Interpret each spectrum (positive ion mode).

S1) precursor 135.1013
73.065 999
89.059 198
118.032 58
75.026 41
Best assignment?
[M+H]+ of C6H14O3, probably 2-(2-Ethoxyethoxy)ethanol, CCOCCOCCO. Class: Organooxygen compounds. It comes off at 7.5 min.
Candidates for C6H14O3 [M+H]+, with the chance of each: 2-(2-Ethoxyethoxy)ethanol, CCOCCOCCO (80%); something else (20%)

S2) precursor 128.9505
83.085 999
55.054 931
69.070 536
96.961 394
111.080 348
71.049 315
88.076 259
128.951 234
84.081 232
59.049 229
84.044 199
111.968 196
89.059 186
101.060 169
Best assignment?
No confident match or formula. It comes off at 7.5 min.

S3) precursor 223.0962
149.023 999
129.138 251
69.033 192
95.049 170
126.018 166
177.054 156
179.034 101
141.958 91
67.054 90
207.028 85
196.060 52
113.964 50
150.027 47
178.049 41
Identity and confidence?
Tentatively Diethyl phthalate, CCOC(=O)c1ccccc1C(=O)OCC (C12H14O4, [M+H]+). It comes off at 7.5 min.
Candidates for C12H14O4 [M+H]+, with the chance of each: Diethyl phthalate, CCOC(=O)c1ccccc1C(=O)OCC (64%); 2,2-diethoxy-1-benzofuran-3-one, CCOC1(OCC)Oc2ccccc2C1=O (5%); 3,3-diethoxy-2-benzofuran-1-one, CCOC1(OCC)OC(=O)c2ccccc21 (3%); something else (28%)

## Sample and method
Organisms in the study include: Aspergillaceae sp., Meruliaceae sp.
Acquired on: Q Exactive Plus
Extract: ethanol swab extract
Method: reverse phase LC-MS/MS, Q Exactive Plus
Material: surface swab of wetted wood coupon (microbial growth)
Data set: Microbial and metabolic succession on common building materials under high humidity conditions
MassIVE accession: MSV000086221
